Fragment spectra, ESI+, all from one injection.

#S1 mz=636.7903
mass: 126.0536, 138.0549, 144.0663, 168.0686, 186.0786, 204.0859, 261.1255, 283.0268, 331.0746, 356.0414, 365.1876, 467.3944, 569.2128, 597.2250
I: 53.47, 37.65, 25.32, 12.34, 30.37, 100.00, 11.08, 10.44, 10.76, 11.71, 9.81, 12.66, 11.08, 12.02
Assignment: By mass alone: 138.0549 C7H8NO2+. RT = 2.1 min

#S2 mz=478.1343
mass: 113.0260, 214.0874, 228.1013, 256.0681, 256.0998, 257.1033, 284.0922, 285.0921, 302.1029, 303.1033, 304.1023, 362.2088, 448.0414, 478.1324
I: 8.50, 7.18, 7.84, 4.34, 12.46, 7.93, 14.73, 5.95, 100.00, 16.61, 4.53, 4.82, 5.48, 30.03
ion: -, -, C14H14NO2+, -, -, -, C16H14NO4+ (C6H10O7 lost), -, C16H16NO5+ (C6H8O6 lost), -, C12H18NO8+ (C10H6O3 lost), -, -, C22H24NO11+ precursor
Assignment: Best ion formula, uncertain: C22H24NO11+. (p = 0.54). RT = 2.9 min

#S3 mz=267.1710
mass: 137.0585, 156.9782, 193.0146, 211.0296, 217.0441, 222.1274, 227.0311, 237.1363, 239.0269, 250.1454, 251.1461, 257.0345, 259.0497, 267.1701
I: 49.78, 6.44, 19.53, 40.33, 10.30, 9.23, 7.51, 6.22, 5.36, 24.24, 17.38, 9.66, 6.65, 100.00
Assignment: The ion is C14H23N2O3+. A better scan would help confirm this. RT = 1.0 min

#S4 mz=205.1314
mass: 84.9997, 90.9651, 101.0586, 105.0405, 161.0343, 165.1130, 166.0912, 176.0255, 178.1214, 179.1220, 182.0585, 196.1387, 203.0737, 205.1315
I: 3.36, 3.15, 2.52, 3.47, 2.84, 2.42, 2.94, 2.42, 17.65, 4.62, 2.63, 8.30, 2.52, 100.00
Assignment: The ion is C10H18N2NaO+. A better scan would help confirm this. RT = 3.1 min

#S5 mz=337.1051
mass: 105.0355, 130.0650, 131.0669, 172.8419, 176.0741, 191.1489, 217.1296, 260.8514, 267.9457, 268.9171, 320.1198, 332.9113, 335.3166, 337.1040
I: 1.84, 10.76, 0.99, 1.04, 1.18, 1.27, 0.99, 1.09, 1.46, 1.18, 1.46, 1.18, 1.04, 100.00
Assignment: The ion is C18H18NaO5+. This ion alone may not settle the call. RT = 1.8 min

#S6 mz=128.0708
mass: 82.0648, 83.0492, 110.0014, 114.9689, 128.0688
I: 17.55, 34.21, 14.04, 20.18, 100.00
ion: C5H8N+ (CH2O2 lost), C5H7O+ (CH3NO lost), -, -, -
Assignment: The ion is C6H10NO2+. (p = 1.00). RT = 1.4 min.
Structure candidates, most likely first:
- Allysine, NC(CCCC=O)C(=O)O as [M+H-H2O]+: 0.30
- 1-hydroxyimino-4-methylpent-3-en-2-one, CC(C)=CC(=O)C=NO as [M+H]+: 0.04
- other: 0.66

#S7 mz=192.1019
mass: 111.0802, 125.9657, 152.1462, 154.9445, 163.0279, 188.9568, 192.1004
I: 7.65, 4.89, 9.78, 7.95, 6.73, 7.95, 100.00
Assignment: Best ion formula, uncertain: C11H14NO2+. RT = 2.1 min

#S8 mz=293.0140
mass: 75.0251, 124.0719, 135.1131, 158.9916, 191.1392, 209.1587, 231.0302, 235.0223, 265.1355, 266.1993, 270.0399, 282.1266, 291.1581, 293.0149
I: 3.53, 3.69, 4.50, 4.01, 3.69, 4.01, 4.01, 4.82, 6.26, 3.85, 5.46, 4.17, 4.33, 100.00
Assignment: Best ion formula, uncertain: C9H10N4NaO2S2+. A better scan would help confirm this. RT = 2.3 min

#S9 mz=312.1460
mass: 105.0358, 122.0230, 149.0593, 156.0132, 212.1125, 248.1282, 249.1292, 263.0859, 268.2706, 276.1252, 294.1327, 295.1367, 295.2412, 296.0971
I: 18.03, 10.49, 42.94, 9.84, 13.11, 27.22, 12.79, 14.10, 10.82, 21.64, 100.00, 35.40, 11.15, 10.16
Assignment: Losses from the precursor: 2 H2O to 276.1252. By mass alone: 122.0230 C6H4NO2+. RT = 0.9 min

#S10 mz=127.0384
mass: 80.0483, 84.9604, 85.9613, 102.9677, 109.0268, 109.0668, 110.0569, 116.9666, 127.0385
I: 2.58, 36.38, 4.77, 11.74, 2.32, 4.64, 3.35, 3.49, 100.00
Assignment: Likely inorganic or metal-containing ion. (p = 0.80). RT = 1.6 min

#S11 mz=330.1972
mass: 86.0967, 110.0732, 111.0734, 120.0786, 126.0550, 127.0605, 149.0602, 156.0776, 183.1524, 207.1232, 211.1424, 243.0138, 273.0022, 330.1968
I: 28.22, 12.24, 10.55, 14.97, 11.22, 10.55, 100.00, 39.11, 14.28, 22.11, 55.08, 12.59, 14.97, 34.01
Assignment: By mass alone: 126.0550 C6H8NO2+, 86.0967 C5H12N+. RT = 2.0 min

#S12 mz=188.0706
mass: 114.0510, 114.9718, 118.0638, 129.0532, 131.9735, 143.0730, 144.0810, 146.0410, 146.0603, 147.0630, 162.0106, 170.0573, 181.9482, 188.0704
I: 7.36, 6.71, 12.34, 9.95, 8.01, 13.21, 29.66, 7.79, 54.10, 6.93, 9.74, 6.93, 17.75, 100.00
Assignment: The ion is C11H10NO2+. RT = 0.9 min

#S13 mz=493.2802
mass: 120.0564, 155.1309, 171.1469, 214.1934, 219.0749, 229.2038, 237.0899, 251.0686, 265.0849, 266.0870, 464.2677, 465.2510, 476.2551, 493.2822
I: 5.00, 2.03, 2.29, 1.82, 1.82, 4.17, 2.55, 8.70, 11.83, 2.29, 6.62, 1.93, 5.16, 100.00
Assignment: The ion is C28H37N4O4+. A better scan would help confirm this. RT = 2.5 min

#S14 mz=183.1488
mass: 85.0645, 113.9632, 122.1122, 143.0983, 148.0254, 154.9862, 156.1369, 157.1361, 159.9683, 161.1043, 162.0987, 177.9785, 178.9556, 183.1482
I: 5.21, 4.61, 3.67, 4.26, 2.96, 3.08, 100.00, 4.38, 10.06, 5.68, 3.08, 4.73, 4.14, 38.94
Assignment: The ion is C10H19N2O+. A better scan would help confirm this. RT = 3.1 min

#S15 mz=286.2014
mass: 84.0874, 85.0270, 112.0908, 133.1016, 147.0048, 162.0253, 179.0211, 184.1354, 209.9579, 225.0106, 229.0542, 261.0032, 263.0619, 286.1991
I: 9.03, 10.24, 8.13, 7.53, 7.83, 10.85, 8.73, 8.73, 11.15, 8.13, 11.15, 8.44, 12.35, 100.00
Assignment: The ion is C15H28NO4+. A better scan would help confirm this. RT = 3.2 min

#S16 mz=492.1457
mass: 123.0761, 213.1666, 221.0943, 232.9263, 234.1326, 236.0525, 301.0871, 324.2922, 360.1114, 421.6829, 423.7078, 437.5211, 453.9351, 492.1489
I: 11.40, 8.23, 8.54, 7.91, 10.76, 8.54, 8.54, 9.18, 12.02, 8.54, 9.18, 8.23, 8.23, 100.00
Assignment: Best ion formula, uncertain: C21H27NNaO11+. This ion alone may not settle the call. RT = 2.2 min

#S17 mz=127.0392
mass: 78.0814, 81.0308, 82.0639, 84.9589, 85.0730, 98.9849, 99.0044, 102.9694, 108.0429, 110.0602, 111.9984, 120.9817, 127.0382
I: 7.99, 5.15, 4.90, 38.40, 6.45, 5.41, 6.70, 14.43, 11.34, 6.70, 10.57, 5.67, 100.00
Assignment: Best ion formula, uncertain: C6H7O3+. A better scan would help confirm this. RT = 0.6 min

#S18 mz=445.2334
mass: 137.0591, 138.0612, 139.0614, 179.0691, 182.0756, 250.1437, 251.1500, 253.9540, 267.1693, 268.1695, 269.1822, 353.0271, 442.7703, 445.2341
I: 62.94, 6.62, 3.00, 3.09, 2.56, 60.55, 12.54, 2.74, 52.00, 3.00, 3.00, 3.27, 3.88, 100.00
ion: C8H9O2+, -, -, C10H11O3+, -, C14H20NO3+ (C10H13NO3 lost), -, -, C14H23N2O3+ (C10H10O3 lost), C18H22NO+ (C6H11NO5 lost), -, -, -, C24H33N2O6+ precursor
Assignment: [M+H]+ of C24H32N2O6; best candidate, uncertain: JBIR-94, COc1cc(CCC(=O)NCCCCNC(=O)CCc2ccc(O)c(OC)c2)ccc1O. (p = 0.64). RT = 3.1 min.
Structure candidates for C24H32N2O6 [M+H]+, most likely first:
- JBIR-94, COc1cc(CCC(=O)NCCCCNC(=O)CCc2ccc(O)c(OC)c2)ccc1O: 0.64
- other: 0.36

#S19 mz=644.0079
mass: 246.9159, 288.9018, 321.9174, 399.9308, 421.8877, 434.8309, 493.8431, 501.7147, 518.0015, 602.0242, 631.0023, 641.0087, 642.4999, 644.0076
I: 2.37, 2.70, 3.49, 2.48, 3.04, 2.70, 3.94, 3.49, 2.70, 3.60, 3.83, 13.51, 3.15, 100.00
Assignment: Likely inorganic or metal-containing ion. (p = 0.65). RT = 1.8 min

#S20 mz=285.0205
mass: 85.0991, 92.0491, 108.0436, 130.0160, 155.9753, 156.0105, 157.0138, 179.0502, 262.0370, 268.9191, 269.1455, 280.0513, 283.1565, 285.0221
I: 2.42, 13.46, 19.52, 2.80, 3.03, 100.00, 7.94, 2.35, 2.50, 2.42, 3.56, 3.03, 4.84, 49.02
ion: -, C6H6N+ from *c1ccc(N)cc1, C6H6NO+ (C4H4ClN3OS lost), -, -, C6H6NO2S+ from *S(=O)(=O)c1ccc(N)cc1, -, -, -, -, -, -, -, C10H10ClN4O2S+ precursor
Assignment: Likely Sulfachloropyridazine, Nc1ccc(S(=O)(=O)Nc2ccc(Cl)nn2)cc1 (C10H9ClN4O2S, [M+H]+). Likely class: Benzene and substituted derivatives. (p = 0.87). RT = 2.6 min.
Structure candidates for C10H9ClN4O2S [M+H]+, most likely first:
- Sulfachloropyridazine, Nc1ccc(S(=O)(=O)Nc2ccc(Cl)nn2)cc1: 0.87
- Sulfaclozine, Nc1ccc(S(=O)(=O)Nc2cncc(Cl)n2)cc1: 0.04
- other: 0.09

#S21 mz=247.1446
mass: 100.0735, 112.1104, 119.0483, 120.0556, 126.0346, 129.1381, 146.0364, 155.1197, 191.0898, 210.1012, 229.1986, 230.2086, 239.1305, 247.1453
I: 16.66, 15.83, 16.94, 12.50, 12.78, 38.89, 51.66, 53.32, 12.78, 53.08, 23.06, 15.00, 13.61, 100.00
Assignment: Not annotated. RT = 2.5 min

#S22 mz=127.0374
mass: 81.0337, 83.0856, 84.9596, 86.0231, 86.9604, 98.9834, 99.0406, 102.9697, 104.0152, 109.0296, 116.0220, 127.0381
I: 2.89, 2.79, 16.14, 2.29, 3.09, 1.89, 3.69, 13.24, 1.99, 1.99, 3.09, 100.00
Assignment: Likely inorganic or metal-containing ion. A better scan would help confirm this. (p = 0.66). RT = 0.7 min

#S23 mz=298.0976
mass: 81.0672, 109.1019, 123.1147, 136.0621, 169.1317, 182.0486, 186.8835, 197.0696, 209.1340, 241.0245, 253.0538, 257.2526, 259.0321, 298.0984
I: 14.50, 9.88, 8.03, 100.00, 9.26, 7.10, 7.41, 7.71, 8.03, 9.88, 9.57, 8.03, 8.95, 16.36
ion: -, C8H13+ (C3H3N5O3S lost), -, C5H6N5+ (C6H10O3S lost), -, C6H8N5S+ (C5H8O3 lost), -, -, -, -, -, -, -, C11H16N5O3S+ precursor
Assignment: [M+H]+ of C11H15N5O3S; best candidate, uncertain: 5'-methylthioadenosine, CSCC1OC(n2cnc3c(N)ncnc32)C(O)C1O. A better scan would help confirm this. (p = 0.52). RT = 1.1 min.
Structure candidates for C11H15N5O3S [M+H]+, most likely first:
- 5'-methylthioadenosine, CSCC1OC(n2cnc3c(N)ncnc32)C(O)C1O: 0.52
- CSC1C(O)C(CO)OC1n1cnc2c(N)ncnc21: 0.12
- CC1(n2cnc3c(N)ncnc32)OC(CO)C(O)C1S: 0.05
- other: 0.31

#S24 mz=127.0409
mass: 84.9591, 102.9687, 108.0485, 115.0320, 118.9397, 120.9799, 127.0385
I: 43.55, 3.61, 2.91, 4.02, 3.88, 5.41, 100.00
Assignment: Likely inorganic or metal-containing ion. A better scan would help confirm this. (p = 0.75). RT = 1.2 min

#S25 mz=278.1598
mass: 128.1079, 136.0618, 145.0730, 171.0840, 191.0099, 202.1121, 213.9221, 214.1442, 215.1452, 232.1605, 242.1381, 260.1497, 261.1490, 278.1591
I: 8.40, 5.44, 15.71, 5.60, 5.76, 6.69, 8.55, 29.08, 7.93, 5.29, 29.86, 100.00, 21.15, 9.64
ion: -, -, -, -, -, -, -, C11H20NO3+ (CH2O2 + H2O lost), -, -, C12H20NO4+ (2 H2O lost), C12H22NO5+ (H2O lost), -, C12H24NO6+ precursor
Assignment: Likely formula C12H23NO6 ([M+H]+, ion C12H24NO6+). Likely class: Carboxylic acids and derivatives. A better scan would help confirm this. (p = 0.72). RT = 0.5 min

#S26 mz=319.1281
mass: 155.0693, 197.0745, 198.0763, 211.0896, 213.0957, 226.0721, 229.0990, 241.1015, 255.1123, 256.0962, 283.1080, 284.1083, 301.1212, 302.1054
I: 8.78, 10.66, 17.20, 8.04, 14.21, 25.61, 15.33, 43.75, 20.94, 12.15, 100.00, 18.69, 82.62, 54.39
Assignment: The ion is C16H19N2O5+. A better scan would help confirm this. RT = 2.9 min

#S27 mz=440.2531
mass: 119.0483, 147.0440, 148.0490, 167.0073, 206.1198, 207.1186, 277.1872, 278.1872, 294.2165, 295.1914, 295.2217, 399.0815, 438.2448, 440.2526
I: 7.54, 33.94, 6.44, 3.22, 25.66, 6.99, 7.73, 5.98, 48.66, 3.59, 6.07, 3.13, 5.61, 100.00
ion: C8H7O+, C9H7O2+, -, -, -, -, -, C17H26O3+•, C16H28N3O2+ (C9H6O2 lost), -, -, -, -, C25H34N3O4+ precursor
Assignment: Likely formula C25H33N3O4 ([M+H]+, ion C25H34N3O4+). A better scan would help confirm this. (p = 0.90). RT = 2.7 min.
Structure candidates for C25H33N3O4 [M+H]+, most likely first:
- O=C(C=Cc1ccc(O)cc1)NCCCCNCCCNC(=O)CCc1ccc(O)cc1 (in silico): 0.11
- NCCCCN(CCCNC(=O)CCc1ccc(O)cc1)C(=O)C=Cc1ccc(O)cc1 (in silico): 0.06
- NCCCNCCCCN(C(=O)C=Cc1ccc(O)cc1)C(=O)CCc1ccc(O)cc1 (in silico): 0.03
- other: 0.80

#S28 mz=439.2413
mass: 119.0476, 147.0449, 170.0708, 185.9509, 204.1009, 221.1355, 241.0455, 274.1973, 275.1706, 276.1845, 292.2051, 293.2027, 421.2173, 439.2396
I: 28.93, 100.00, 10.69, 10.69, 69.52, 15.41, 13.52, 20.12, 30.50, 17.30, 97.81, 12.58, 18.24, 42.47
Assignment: Best ion formula, uncertain: C25H32N3O4+. The selected precursor is its M+1 isotope peak. RT = 2.8 min

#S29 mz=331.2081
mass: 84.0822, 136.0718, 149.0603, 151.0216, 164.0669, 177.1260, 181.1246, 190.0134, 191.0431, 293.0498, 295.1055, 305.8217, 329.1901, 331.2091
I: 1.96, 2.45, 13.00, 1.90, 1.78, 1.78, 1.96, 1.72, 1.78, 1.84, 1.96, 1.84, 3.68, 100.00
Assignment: No annotation. RT = 3.2 min

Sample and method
Organism or sample type: Homo sapiens
Mass spectrometer: impact
Material: feces
Clinical group: healthy
Time: day 24
Extract: ethanol-water (9:1)
Method: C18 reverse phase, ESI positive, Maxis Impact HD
Project: Malawi Legume Study
